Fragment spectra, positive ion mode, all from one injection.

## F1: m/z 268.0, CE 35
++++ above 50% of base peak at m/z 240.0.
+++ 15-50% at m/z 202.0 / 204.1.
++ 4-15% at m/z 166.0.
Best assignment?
Likely inorganic or metal-containing ion. A better scan would help confirm this. (p = 0.78). RT = 56.1 min

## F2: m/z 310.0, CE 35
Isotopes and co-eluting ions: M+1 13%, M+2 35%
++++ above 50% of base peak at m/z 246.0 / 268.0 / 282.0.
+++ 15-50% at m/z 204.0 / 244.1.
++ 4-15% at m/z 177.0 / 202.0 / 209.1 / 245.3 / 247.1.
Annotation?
Likely inorganic or metal-containing ion. A better scan would help confirm this. (p = 0.78). RT = 55.8 min

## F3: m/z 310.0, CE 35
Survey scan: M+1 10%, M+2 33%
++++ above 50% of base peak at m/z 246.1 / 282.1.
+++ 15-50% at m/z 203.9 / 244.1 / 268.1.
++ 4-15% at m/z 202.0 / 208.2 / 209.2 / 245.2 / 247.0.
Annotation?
Likely inorganic or metal-containing ion. A better scan would help confirm this. (p = 0.78). RT = 56.2 min

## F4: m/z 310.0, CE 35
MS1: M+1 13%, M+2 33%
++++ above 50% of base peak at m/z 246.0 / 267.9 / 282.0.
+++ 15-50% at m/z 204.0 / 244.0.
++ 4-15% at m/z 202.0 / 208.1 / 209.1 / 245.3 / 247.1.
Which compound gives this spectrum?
Likely inorganic or metal-containing ion. A better scan would help confirm this. (p = 0.78). RT = 56.2 min

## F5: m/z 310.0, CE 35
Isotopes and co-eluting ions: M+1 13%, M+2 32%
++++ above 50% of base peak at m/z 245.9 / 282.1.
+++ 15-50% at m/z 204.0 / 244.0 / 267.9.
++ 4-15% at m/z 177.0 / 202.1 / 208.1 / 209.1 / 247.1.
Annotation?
Likely inorganic or metal-containing ion. A better scan would help confirm this. (p = 0.78). RT = 56.0 min

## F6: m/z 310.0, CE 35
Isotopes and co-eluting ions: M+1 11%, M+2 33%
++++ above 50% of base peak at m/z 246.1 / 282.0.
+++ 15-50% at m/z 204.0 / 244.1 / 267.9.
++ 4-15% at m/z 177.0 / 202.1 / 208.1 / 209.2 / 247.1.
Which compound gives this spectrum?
Likely inorganic or metal-containing ion. A better scan would help confirm this. (p = 0.78). RT = 56.1 min

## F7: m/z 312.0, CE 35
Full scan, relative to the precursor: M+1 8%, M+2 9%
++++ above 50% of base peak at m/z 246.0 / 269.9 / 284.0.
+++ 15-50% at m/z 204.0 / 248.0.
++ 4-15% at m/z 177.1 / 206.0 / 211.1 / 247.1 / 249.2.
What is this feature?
Likely inorganic or metal-containing ion. A better scan would help confirm this. (p = 0.78). RT = 56.0 min

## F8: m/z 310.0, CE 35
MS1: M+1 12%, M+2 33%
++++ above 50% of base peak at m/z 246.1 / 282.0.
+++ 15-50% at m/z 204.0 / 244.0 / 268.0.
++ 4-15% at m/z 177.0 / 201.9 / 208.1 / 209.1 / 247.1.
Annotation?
Likely inorganic or metal-containing ion. A better scan would help confirm this. (p = 0.78). RT = 55.9 min

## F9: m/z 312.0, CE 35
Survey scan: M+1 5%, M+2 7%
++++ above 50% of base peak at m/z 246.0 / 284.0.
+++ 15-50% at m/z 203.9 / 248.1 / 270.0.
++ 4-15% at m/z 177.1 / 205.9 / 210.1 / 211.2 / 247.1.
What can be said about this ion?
Likely inorganic or metal-containing ion. (p = 0.80). RT = 55.8 min

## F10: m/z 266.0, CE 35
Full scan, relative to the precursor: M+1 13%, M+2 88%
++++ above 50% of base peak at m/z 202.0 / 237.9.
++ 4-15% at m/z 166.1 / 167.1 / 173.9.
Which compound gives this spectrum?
Likely inorganic or metal-containing ion. A better scan would help confirm this. (p = 0.78). RT = 56.2 min

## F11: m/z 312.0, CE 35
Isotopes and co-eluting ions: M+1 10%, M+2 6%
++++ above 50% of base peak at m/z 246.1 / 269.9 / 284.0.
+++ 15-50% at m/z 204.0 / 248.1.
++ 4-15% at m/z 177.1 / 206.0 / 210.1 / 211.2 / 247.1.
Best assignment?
Likely inorganic or metal-containing ion. (p = 0.80). RT = 56.2 min

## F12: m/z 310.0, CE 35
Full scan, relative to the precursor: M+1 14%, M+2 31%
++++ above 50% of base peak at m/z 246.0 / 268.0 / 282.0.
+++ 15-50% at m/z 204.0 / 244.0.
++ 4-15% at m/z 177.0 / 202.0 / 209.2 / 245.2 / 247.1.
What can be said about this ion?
Likely inorganic or metal-containing ion. A better scan would help confirm this. (p = 0.78). RT = 56.2 min

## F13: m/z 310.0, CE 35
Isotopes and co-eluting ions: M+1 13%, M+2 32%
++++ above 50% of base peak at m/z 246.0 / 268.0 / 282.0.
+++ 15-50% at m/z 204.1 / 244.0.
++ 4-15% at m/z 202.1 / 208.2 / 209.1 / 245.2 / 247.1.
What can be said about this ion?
Likely inorganic or metal-containing ion. A better scan would help confirm this. (p = 0.78). RT = 56.0 min

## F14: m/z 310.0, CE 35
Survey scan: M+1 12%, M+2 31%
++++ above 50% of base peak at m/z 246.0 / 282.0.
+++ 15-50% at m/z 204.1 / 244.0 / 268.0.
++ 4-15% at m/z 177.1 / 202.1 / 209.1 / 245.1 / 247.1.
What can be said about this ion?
Likely inorganic or metal-containing ion. A better scan would help confirm this. (p = 0.78). RT = 56.1 min

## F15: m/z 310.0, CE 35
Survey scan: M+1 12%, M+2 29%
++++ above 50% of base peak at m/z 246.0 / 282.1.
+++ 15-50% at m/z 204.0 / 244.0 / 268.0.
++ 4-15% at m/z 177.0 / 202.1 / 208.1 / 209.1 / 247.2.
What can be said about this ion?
Likely inorganic or metal-containing ion. A better scan would help confirm this. (p = 0.78). RT = 56.1 min

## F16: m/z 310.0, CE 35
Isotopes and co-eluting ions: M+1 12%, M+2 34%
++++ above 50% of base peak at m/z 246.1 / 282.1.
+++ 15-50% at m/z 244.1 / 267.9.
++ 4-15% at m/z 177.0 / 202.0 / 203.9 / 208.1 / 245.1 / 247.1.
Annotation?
Likely inorganic or metal-containing ion. A better scan would help confirm this. (p = 0.78). RT = 55.9 min

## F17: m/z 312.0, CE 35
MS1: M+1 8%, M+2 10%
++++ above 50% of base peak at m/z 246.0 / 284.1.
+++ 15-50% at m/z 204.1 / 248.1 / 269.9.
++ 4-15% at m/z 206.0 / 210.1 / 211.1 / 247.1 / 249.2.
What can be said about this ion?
Likely inorganic or metal-containing ion. A better scan would help confirm this. (p = 0.78). RT = 56.1 min

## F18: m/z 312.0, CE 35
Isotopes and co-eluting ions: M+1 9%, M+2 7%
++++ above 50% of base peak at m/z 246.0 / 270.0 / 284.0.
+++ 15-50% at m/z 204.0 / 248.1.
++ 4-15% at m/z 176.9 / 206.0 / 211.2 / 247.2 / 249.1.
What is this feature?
Likely inorganic or metal-containing ion. A better scan would help confirm this. (p = 0.78). RT = 55.9 min

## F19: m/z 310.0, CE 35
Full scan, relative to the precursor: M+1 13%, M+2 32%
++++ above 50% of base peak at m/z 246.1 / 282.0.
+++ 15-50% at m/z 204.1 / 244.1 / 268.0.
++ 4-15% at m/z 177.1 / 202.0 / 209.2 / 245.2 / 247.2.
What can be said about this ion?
Likely inorganic or metal-containing ion. A better scan would help confirm this. (p = 0.78). RT = 55.9 min

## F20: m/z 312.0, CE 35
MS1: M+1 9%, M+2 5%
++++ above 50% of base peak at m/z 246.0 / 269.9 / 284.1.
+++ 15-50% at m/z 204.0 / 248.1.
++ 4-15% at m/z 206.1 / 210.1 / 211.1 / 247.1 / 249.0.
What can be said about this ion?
Likely metal adduct ion. A better scan would help confirm this. (p = 0.69). RT = 55.9 min

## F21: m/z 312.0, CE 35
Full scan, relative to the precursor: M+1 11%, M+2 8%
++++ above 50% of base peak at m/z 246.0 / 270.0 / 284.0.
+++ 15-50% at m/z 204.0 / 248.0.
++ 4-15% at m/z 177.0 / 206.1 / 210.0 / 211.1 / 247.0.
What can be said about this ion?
Likely inorganic or metal-containing ion. (p = 0.80). RT = 56.0 min

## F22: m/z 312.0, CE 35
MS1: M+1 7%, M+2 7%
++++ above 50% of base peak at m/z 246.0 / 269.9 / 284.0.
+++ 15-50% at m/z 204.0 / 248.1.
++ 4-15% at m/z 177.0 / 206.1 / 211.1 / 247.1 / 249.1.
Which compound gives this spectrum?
Likely inorganic or metal-containing ion. (p = 0.80). RT = 56.1 min

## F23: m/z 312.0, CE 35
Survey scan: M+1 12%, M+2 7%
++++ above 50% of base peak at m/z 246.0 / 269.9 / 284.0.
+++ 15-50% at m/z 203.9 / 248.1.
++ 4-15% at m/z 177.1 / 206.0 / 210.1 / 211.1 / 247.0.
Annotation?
Likely inorganic or metal-containing ion. (p = 0.80). RT = 55.9 min

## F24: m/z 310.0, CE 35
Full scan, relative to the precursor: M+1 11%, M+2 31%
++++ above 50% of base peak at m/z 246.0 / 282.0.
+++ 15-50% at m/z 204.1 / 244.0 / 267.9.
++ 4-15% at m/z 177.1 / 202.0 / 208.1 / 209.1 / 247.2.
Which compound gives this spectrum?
Likely inorganic or metal-containing ion. A better scan would help confirm this. (p = 0.78). RT = 56.1 min

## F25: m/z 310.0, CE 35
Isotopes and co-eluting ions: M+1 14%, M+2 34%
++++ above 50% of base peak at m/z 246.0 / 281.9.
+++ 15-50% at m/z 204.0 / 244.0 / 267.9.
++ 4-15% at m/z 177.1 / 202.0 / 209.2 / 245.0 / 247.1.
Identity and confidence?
Likely inorganic or metal-containing ion. A better scan would help confirm this. (p = 0.78). RT = 55.8 min

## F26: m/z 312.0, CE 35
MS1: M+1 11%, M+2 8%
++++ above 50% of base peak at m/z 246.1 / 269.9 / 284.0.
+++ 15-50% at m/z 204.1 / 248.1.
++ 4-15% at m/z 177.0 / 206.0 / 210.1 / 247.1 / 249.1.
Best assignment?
Likely inorganic or metal-containing ion. A better scan would help confirm this. (p = 0.78). RT = 56.1 min

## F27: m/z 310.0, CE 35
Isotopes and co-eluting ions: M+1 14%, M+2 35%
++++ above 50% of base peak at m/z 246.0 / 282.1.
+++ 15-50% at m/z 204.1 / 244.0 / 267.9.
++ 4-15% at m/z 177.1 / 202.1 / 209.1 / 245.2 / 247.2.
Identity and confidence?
Likely inorganic or metal-containing ion. A better scan would help confirm this. (p = 0.78). RT = 56.0 min

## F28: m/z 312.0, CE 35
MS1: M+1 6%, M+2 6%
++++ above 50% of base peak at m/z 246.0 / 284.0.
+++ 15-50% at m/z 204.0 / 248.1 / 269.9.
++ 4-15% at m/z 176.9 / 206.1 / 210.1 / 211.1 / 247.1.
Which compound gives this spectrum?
Likely inorganic or metal-containing ion. A better scan would help confirm this. (p = 0.78). RT = 56.0 min

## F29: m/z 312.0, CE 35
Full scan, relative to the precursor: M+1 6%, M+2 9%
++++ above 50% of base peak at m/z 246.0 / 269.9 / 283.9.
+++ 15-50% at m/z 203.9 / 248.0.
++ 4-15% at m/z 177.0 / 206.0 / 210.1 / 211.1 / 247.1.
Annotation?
Likely inorganic or metal-containing ion. A better scan would help confirm this. (p = 0.78). RT = 56.2 min

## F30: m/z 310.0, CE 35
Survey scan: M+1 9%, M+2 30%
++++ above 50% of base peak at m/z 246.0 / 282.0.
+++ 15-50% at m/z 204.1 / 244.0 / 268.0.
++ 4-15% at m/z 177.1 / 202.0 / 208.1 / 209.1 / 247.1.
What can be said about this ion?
Likely inorganic or metal-containing ion. A better scan would help confirm this. (p = 0.78). RT = 56.0 min

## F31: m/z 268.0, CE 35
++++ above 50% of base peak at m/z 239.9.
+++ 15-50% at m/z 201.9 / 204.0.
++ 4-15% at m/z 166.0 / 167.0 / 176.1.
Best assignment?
Likely inorganic or metal-containing ion. A better scan would help confirm this. (p = 0.78). RT = 55.9 min

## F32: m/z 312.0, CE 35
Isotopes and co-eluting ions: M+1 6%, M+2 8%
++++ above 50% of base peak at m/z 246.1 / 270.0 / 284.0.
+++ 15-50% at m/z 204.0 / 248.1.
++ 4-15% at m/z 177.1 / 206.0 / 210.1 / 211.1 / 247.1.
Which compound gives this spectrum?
Likely inorganic or metal-containing ion. A better scan would help confirm this. (p = 0.78). RT = 56.2 min

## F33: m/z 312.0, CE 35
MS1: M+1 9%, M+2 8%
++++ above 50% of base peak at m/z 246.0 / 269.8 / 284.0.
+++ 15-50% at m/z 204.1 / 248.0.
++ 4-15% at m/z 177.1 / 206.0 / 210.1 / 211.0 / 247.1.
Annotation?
Likely inorganic or metal-containing ion. A better scan would help confirm this. (p = 0.78). RT = 55.9 min

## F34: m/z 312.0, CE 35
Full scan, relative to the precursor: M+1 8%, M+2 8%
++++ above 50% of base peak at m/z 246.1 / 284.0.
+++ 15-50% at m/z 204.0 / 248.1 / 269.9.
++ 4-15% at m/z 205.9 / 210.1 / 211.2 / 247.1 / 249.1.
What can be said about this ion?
Likely inorganic or metal-containing ion. A better scan would help confirm this. (p = 0.78). RT = 56.0 min

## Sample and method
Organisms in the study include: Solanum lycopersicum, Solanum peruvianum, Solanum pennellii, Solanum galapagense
Acquired on: LTQ-FT (Thermo Fisher Scientific)
Run details: tissue: fruit; organism: Solanum habrochaites; cultivar: LA1777
Data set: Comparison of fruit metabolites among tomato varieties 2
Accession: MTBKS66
